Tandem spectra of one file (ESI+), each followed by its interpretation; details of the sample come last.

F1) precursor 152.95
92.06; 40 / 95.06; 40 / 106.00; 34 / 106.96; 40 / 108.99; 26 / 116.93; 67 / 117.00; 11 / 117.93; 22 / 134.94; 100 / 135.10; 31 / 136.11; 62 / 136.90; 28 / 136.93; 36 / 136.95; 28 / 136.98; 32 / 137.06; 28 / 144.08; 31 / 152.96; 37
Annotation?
Reads as inorganic or metal-containing ion. This scan alone may not settle the call. Estimated probability 0.78. Observed at 1.2 min.

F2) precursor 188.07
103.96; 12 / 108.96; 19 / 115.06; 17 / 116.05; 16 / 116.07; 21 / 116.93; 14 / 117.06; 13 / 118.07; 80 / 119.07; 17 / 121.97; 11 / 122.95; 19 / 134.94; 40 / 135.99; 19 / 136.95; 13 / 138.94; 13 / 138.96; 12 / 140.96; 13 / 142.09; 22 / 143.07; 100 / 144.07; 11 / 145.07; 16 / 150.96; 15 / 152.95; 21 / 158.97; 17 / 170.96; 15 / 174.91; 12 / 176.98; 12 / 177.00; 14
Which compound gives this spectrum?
Tentative composition C11H10NO2+. This scan alone may not settle the call. Observed at 1.2 min.

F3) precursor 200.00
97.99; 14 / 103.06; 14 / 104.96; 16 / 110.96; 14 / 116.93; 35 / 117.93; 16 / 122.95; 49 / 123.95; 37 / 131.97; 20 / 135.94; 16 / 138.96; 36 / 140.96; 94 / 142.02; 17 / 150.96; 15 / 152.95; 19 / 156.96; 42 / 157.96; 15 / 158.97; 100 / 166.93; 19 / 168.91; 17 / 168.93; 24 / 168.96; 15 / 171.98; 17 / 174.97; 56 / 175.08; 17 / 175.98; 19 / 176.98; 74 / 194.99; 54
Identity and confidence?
Reads as inorganic or metal-containing ion. Estimated probability 0.65. Observed at 1.2 min.

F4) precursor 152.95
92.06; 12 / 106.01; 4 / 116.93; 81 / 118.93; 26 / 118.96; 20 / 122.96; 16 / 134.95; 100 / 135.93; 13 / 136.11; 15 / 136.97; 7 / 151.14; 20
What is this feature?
Reads as inorganic or metal-containing ion. Estimated probability 0.80. Observed at 1.3 min.

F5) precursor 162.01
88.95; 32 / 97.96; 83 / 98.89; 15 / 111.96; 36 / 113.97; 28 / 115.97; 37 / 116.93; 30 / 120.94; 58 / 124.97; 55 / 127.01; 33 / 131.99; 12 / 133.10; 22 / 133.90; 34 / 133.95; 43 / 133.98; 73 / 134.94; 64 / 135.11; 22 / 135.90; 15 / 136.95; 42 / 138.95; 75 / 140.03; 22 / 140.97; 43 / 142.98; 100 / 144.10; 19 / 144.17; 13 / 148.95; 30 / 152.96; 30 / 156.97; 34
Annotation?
Reads as inorganic or metal-containing ion. Estimated probability 0.65. Observed at 1.3 min.

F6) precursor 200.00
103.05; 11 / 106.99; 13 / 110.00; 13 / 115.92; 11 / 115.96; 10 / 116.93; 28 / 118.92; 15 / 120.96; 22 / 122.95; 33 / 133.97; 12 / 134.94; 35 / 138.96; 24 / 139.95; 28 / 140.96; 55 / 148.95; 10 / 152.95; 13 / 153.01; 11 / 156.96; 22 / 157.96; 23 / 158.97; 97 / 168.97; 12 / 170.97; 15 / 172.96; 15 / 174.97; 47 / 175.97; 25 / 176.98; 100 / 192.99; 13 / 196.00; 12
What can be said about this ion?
Reads as inorganic or metal-containing ion. Estimated probability 0.80. Observed at 1.4 min.

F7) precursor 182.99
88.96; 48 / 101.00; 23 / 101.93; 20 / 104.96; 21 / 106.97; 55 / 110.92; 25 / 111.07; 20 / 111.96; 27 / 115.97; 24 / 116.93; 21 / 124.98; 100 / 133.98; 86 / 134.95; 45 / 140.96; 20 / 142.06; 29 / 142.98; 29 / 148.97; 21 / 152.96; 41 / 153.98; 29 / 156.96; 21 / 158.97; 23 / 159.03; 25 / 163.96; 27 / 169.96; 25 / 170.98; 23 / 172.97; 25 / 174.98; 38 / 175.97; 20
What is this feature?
Reads as inorganic or metal-containing ion. Estimated probability 0.65. Observed at 1.4 min.

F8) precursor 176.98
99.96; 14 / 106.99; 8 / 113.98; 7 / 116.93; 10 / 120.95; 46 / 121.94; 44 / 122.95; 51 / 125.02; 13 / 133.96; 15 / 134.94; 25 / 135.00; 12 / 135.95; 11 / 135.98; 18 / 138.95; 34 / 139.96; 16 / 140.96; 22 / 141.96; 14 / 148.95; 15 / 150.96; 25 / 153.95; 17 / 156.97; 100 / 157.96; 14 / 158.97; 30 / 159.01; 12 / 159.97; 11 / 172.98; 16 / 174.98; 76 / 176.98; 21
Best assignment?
Reads as inorganic or metal-containing ion. Estimated probability 0.65. Observed at 1.5 min.

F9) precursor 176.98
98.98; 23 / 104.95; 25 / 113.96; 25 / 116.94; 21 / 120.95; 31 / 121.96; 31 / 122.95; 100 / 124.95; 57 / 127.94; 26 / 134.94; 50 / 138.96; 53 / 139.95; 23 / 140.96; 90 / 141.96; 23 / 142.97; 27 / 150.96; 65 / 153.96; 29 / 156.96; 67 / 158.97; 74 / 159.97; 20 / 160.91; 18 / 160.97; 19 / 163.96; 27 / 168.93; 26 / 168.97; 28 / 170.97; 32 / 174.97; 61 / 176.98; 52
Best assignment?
Reads as inorganic or metal-containing ion. Estimated probability 0.65. Observed at 1.5 min.

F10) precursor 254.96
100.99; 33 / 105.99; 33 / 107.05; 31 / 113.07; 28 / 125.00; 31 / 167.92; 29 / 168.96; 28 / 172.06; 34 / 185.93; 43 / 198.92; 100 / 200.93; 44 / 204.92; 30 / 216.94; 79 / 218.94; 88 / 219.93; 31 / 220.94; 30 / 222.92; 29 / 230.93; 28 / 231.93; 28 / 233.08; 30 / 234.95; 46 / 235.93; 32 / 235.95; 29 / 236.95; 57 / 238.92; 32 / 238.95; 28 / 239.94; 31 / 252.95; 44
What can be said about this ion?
Reads as inorganic or metal-containing ion. Estimated probability 0.65. Observed at 1.5 min.

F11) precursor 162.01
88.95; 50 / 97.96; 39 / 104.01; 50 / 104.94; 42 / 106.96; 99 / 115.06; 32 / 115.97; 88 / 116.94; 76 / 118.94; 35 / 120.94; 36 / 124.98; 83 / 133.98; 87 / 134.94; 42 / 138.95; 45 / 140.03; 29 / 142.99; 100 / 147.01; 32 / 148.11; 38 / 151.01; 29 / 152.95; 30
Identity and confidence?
Reads as inorganic or metal-containing ion. Estimated probability 0.80. Observed at 1.5 min.

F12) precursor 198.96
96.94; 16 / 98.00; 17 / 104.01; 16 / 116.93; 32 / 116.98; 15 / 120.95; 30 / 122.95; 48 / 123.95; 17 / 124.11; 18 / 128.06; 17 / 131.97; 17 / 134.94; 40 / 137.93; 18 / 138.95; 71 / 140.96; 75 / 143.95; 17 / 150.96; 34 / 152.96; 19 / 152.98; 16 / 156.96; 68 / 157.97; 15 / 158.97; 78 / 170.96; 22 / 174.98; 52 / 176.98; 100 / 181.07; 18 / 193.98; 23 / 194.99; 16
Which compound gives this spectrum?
Reads as inorganic or metal-containing ion. Estimated probability 0.80. Observed at 1.6 min.

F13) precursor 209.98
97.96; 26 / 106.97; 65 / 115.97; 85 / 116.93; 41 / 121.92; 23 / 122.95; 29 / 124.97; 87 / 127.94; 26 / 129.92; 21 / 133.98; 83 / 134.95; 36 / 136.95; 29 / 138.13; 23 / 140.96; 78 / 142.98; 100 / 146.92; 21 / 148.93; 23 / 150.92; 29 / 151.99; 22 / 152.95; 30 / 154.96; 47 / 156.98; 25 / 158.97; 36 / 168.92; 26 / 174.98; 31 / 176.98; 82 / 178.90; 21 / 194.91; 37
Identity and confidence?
Reads as inorganic or metal-containing ion. Estimated probability 0.65. Observed at 1.6 min.

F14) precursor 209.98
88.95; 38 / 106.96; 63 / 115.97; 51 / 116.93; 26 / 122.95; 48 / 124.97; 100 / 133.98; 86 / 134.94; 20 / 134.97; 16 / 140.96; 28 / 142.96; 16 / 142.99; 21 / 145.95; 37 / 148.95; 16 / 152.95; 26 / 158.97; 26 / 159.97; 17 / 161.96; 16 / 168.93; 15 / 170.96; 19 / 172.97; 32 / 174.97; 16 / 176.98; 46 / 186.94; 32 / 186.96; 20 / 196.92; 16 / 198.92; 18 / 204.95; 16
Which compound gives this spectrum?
Reads as inorganic or metal-containing ion. Estimated probability 0.65. Observed at 1.7 min.

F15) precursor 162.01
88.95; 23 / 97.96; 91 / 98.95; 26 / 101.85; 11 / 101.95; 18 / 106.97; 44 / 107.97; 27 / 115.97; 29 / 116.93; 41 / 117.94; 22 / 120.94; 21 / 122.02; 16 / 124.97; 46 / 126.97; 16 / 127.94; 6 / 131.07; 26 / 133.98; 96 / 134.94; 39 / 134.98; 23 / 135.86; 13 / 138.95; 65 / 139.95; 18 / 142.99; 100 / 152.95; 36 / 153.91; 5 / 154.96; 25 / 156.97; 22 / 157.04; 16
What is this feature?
Reads as inorganic or metal-containing ion. Estimated probability 0.65. Observed at 1.7 min.

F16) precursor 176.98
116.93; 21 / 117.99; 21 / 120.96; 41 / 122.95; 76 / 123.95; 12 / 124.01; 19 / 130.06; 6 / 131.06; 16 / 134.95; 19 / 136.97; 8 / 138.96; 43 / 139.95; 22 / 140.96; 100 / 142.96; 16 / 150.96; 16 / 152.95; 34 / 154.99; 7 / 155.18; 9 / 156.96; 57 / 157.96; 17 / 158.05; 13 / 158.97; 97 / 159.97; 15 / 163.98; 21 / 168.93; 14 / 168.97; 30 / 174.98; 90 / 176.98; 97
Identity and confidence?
Reads as inorganic or metal-containing ion. Estimated probability 0.80. Observed at 1.7 min.

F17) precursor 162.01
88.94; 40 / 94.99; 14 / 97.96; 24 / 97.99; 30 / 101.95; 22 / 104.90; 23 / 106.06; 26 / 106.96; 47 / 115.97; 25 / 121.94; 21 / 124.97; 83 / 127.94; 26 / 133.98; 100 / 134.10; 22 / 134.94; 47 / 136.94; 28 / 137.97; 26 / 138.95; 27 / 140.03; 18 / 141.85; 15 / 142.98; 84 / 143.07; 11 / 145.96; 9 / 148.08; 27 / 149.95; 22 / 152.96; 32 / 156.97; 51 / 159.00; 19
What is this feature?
Reads as inorganic or metal-containing ion. Estimated probability 0.65. Observed at 1.7 min.

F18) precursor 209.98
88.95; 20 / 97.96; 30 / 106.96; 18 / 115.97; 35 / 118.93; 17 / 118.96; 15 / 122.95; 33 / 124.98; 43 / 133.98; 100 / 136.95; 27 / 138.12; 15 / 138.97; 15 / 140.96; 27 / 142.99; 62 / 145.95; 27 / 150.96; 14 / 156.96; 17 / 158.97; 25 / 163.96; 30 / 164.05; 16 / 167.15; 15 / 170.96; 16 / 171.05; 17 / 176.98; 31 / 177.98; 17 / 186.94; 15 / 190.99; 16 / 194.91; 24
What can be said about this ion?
Reads as inorganic or metal-containing ion. Estimated probability 0.65. Observed at 1.7 min.

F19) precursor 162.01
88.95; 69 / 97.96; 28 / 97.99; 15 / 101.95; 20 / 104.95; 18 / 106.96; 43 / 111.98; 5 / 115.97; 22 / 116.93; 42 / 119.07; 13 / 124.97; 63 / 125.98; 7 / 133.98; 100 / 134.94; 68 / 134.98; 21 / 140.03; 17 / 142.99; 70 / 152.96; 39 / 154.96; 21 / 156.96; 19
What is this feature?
Reads as inorganic or metal-containing ion. This scan alone may not settle the call. Estimated probability 0.76. Observed at 1.8 min.

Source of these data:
Sample origin: Homo sapiens
Instrument: maXis
Method: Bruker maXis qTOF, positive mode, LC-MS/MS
Extract: ethyl acetate then methanol
Material: sputum
Clinical group: cystic fibrosis
Project: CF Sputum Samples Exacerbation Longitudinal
Tags: cystic fibrosis, sputum
